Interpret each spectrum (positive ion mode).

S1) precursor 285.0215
285.0232:49[C10H10ClN4O2S+ precursor] 269.1670:3 266.2598:3 260.0724:2 251.1483:3 223.1742:2 209.0378:2 205.1593:2 196.1001:2 161.0122:2 158.0107:2 157.0131:5 156.0116:100[C6H6NO2S+ (C4H4ClN3 lost)] 130.0104:3 128.1142:3 121.1027:3 115.0763:3 110.0646:2 109.0461:4 108.0444:19[C6H6NO+ (C4H4ClN3OS lost)] 92.0508:5[C6H6N+ (C4H4ClN3O2S lost)]
Assignment: [M+H]+ of C10H9ClN4O2S; best candidate, uncertain: Sulfachloropyridazine, Nc1ccc(S(=O)(=O)Nc2ccc(Cl)nn2)cc1. Likely class: Benzene and substituted derivatives. A better scan would help confirm this. Observed at 2.5 min.
Candidates for C10H9ClN4O2S [M+H]+, with the chance of each: Sulfachloropyridazine, Nc1ccc(S(=O)(=O)Nc2ccc(Cl)nn2)cc1 (54%); Sulfaclozine, Nc1ccc(S(=O)(=O)Nc2cncc(Cl)n2)cc1 (33%); sulfachlorpyrazine, Nc1ccc(S(=O)(=O)Nc2cnc(Cl)cn2)cc1 (3%); something else (10%)

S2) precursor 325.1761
323.2399:4 307.1598:3 301.6855:3 285.1215:3 280.9458:3 280.0634:4 266.1005:3 260.0345:4 251.1291:3 235.0745:3 226.1566:3 196.1385:4 183.0871:14 183.0366:4 182.0825:100[C9H12NO3+ (C7H13NO2 lost)] 165.0747:12 164.0720:79[C9H10NO2+ (C7H15NO3 lost)] 153.0707:3 136.0770:40[C8H10NO+ (C8H15NO4 lost)] 126.0914:10[C7H12NO+ (C9H13NO4 lost)] 122.0578:4 121.0306:3
Assignment: Tentative composition C16H25N2O5+. The call may need more than this one scan. Observed at 2.6 min.

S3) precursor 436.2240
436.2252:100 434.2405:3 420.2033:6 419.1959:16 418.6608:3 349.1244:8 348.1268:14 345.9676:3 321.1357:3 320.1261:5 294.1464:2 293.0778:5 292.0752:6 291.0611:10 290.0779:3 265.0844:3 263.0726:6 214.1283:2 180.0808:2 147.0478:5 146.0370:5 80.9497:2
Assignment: Tentative composition C25H30N3O4+. Observed at 2.8 min.

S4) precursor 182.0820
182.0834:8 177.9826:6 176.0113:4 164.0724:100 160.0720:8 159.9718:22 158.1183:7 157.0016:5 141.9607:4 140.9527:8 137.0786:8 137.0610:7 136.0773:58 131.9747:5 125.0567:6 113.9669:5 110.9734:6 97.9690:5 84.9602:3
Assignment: Tentative composition C9H12NO3+. A better scan would help confirm this. Observed at 2.9 min.

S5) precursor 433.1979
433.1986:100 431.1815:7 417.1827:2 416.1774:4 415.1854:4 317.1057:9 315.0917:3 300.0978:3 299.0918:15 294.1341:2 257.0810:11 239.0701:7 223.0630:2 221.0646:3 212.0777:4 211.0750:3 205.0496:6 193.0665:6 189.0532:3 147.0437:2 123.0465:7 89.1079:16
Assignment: Losses from the precursor: H2O to 415.1854. Candidate ion formulas, none certain: C22H29N2O7+ 0.75. The first would be C22H28N2O7 as [M+H]+. If C22H29N2O7+: fragment formulas: 415.1854 C22H27N2O6+, 299.0918 C17H15O5+, 294.1341 C15H20NO5+, 257.0810 C15H13O4+, 239.0701 C15H11O3+, 221.0646 C8H13O7+, 212.0777 C6H14NO7+, 211.0750 C14H11O2+, 205.0496 C11H9O4+, 193.0665 C14H9O+, 147.0437 C9H7O2+, 89.1079 C4H13N2+. Observed at 2.3 min.

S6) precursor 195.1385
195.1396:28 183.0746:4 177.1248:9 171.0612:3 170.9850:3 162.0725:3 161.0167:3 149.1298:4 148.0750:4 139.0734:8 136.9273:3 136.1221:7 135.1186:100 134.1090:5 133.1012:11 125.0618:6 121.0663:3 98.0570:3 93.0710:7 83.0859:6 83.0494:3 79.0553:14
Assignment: Ion formula C12H19O2+; adduct and structure open. A better scan would help confirm this. Much of the strong signal is not assigned to this ion. Observed at 2.5 min.

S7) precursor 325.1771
325.1748:2[C16H25N2O5+ precursor] 289.1542:2 269.2740:3 267.0476:4 221.0983:3 191.0285:2 188.1099:2 183.0856:11 182.0823:100[C9H12NO3+ (C7H13NO2 lost)] 165.0775:7 164.0710:72[C9H10NO2+ (C7H15NO3 lost)] 163.9706:2 151.0789:2 136.0764:37[C8H10NO+ (C8H15NO4 lost)] 127.0938:4 126.0902:11[C7H12NO+ (C9H13NO4 lost)] 124.0754:3 84.0815:3 83.0859:7[C6H11+]
Assignment: Tentative composition C16H25N2O5+. Another ion of the same compound would help confirm this. Observed at 2.6 min.

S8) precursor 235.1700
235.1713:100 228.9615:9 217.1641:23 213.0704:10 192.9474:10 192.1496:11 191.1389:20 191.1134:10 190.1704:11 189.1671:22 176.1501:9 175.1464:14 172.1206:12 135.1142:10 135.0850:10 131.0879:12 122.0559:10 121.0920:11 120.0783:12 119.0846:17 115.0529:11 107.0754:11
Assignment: Ion formula C15H23O2+; adduct and structure open. Observed at 2.4 min.

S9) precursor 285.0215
285.0224:45[C10H10ClN4O2S+ precursor] 269.1790:9 251.1632:14 233.1526:2 219.0359:2 157.0145:4 156.0121:100[C6H6NO2S+ (C4H4ClN3 lost)] 132.0199:2 130.0155:2 108.0438:13[C6H6NO+ (C4H4ClN3OS lost)] 92.0510:14 84.0793:2
Assignment: [M+H]+ of C10H9ClN4O2S; best candidate, uncertain: Sulfachloropyridazine, Nc1ccc(S(=O)(=O)Nc2ccc(Cl)nn2)cc1. Likely class: Benzene and substituted derivatives. A better scan would help confirm this. Observed at 2.5 min.
Candidates for C10H9ClN4O2S [M+H]+, with the chance of each: Sulfachloropyridazine, Nc1ccc(S(=O)(=O)Nc2ccc(Cl)nn2)cc1 (54%); Sulfaclozine, Nc1ccc(S(=O)(=O)Nc2cncc(Cl)n2)cc1 (32%); sulfachlorpyrazine, Nc1ccc(S(=O)(=O)Nc2cnc(Cl)cn2)cc1 (3%); something else (11%)

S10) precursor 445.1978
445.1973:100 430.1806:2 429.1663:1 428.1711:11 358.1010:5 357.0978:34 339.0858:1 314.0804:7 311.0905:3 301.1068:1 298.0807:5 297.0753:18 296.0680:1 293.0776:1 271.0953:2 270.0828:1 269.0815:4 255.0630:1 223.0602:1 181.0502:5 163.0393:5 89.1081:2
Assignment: Losses from the precursor: NH3 to 428.1711. Candidate ion formulas, none certain: C23H29N2O7+ 0.79. If C23H29N2O7+: fragment formulas: 428.1711 C23H26NO7+, 357.0978 C19H17O7+, 314.0804 C20H12NO3+, 311.0905 C18H15O5+, 297.0753 C17H13O5+, 271.0953 C16H15O4+, 269.0815 C16H13O4+, 255.0630 C10H11N2O6+, 181.0502 C9H9O4+, 163.0393 C9H7O3+, 89.1081 C4H13N2+. Observed at 2.6 min.

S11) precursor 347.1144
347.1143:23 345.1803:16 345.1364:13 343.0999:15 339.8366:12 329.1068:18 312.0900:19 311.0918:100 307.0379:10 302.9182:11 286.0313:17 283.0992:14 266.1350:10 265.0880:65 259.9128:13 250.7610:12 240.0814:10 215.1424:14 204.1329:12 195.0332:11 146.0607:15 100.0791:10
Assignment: Losses from the precursor: 2 H2O to 311.0918, CH2O2 + H2O to 283.0992. Observed at 2.6 min.

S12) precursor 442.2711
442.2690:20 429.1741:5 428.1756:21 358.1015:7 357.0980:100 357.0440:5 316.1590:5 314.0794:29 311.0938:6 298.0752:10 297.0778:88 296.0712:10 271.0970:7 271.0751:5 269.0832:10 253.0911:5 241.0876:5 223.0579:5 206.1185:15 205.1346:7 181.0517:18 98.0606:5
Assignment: Tentative composition C25H36N3O4+. A better scan would help confirm this. Much of the strong signal is not assigned to this ion. Observed at 2.6 min.

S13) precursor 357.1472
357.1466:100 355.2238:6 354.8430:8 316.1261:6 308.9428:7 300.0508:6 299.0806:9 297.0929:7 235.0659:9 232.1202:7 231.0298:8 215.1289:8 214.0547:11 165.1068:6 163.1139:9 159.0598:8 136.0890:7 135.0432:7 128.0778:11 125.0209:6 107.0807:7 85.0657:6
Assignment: Tentative composition C19H21N2O5+. A better scan would help confirm this. Observed at 2.7 min.

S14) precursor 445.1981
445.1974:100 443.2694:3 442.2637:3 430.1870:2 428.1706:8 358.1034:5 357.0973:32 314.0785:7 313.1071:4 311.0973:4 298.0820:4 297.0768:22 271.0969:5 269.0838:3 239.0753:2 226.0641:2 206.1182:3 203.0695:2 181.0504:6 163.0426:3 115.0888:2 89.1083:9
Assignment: Losses from the precursor: NH3 to 428.1706. Low-mass fragments fit 89.1083 C4H13N2+. Candidate ion formulas, none certain: C18H34N2NaO7S+ 0.12. Observed at 2.6 min.

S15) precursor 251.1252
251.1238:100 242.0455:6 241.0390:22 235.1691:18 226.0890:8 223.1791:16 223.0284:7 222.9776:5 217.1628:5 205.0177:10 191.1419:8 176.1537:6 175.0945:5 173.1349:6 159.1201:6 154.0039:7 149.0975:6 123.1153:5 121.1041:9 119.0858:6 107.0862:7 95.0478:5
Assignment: Tentative composition C12H20NaO4+. Observed at 2.4 min.

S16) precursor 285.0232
285.0214:40[C10H10ClN4O2S+ precursor] 269.1734:7 262.8944:5 251.1635:8 251.1039:5 248.2601:8 241.0996:7 223.1005:6 202.0613:5[C10H8N3O2+ (H2ClNS lost)] 174.9863:6 171.9254:6 168.0668:6 157.0134:11 156.0126:100[C6H6NO2S+ (C4H4ClN3 lost)] 132.0137:9 124.1053:5 110.0597:7[C6H8NO+ (C4H2ClN3OS lost)] 109.1010:5 109.0511:6[C4H5N4+ (C6H5ClO2S lost)] 108.0441:31[C6H6NO+ (C4H4ClN3OS lost)] 92.0502:8[C6H6N+ (C4H4ClN3O2S lost)] 90.0538:7
Assignment: [M+H]+ of C10H9ClN4O2S; best candidate, uncertain: Sulfaclozine, Nc1ccc(S(=O)(=O)Nc2cncc(Cl)n2)cc1. Likely class: Benzene and substituted derivatives. Observed at 2.5 min.
Candidates for C10H9ClN4O2S [M+H]+, with the chance of each: Sulfaclozine, Nc1ccc(S(=O)(=O)Nc2cncc(Cl)n2)cc1 (58%); Sulfachloropyridazine, Nc1ccc(S(=O)(=O)Nc2ccc(Cl)nn2)cc1 (17%); something else (25%)

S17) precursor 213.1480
213.1508:11[C12H21O3+ precursor] 210.0907:5 199.0063:4 195.1416:59 195.0919:5 177.1290:8 176.1128:4 159.1116:6 153.0953:6 152.0681:6 151.0353:5 149.1239:7 136.1187:16 135.1164:100[C10H15+ (C2H6O3 lost)] 135.0726:6 134.1068:7 133.1025:17[C10H13+ (C2H8O3 lost)] 125.0601:13[C7H9O2+ (C5H12O lost)] 107.0845:4[C8H11+ (C4H10O3 lost)] 84.9597:6 82.0744:5 79.0517:10
Assignment: Likely formula C12H20O3 ([M+H]+, ion C12H21O3+). A better scan would help confirm this. Observed at 2.5 min.
Candidates for C12H20O3 [M+H]+, with the chance of each: cucurbic acid, CCC=CCC1C(O)CCC1CC(=O)O (44%); CCC=CCC1CCC(O)C1CC(=O)O (4%); CCCCCC12OC(=O)CC1CCC2O (3%); something else (49%)

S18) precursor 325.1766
325.1729:4[C16H25N2O5+ precursor] 323.2022:4 183.0841:14 182.0817:100[C9H12NO3+ (C7H13NO2 lost)] 165.0761:7 164.0712:78[C9H10NO2+ (C7H15NO3 lost)] 138.0921:2 137.0775:6 136.0761:27[C8H10NO+ (C8H15NO4 lost)] 136.0414:2 127.0919:3 126.0923:16[C7H12NO+ (C9H13NO4 lost)]
Assignment: Tentative composition C16H25N2O5+. Another ion of the same compound would help confirm this. Observed at 2.6 min.

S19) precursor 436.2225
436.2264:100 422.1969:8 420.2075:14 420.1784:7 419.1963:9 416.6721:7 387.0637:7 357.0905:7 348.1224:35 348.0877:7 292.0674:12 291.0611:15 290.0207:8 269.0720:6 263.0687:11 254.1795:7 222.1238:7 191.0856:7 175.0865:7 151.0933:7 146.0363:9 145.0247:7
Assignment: Tentative composition C25H30N3O4+. Observed at 2.8 min.

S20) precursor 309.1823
309.1813:49[C16H25N2O4+ precursor] 307.1552:4 293.0759:7 292.1726:23 291.1711:100[C16H23N2O3+ (H2O lost)] 289.1516:5 275.0692:4 265.0853:14 249.0930:6 248.0773:5 247.0788:17 184.1006:6 182.0821:4 166.0858:21[C9H12NO2+ (C7H13NO2 lost)] 165.0768:6 164.0714:21[C9H10NO2+ (C7H15NO2 lost)] 152.0715:5[C8H10NO2+ (C8H15NO2 lost)] 138.0915:8[C8H12NO+ (C8H13NO3 lost)] 136.0791:4 127.0953:7 126.0926:49[C7H12NO+ (C9H13NO3 lost)] 83.0871:13
Assignment: Tentative composition C16H25N2O4+. A better scan would help confirm this. Observed at 2.8 min.

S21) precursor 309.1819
309.1815:69[C16H25N2O4+ precursor] 307.0135:6 293.0800:18 292.1732:23 291.1717:100[C16H23N2O3+ (H2O lost)] 274.1371:6 265.0863:20 248.0807:6 247.0762:38 219.0778:8 218.0735:6 194.0784:6 191.0809:7[C10H11N2O2+ (C6H14O2 lost)] 182.0811:6[C9H12NO3+ (C7H13NO lost)] 166.0874:52[C9H12NO2+ (C7H13NO2 lost)] 164.0734:34 138.0906:25[C8H12NO+ (C8H13NO3 lost)] 136.0786:8 126.0913:69[C7H12NO+ (C9H13NO3 lost)] 124.0754:8[C7H10NO+ (C9H15NO3 lost)] 107.0460:13[C2H7N2O3+] 83.0861:31[C6H11+]
Assignment: Ion formula C16H25N2O4+; adduct and structure open. A better scan would help confirm this. Observed at 2.8 min.

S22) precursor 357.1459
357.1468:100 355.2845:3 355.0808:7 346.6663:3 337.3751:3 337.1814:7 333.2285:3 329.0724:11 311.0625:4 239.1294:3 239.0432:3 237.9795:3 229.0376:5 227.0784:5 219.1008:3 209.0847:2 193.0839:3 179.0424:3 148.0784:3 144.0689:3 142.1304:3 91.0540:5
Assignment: Tentative composition C19H21N2O5+. A better scan would help confirm this. Observed at 2.7 min.

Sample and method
Organism or sample type: Homo sapiens
MS platform: impact
Method: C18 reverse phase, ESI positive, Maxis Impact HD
Clinical group: healthy
Material: feces
Extract: ethanol-water (9:1)
Time: day 0
Study: Malawi Legume Study
MassIVE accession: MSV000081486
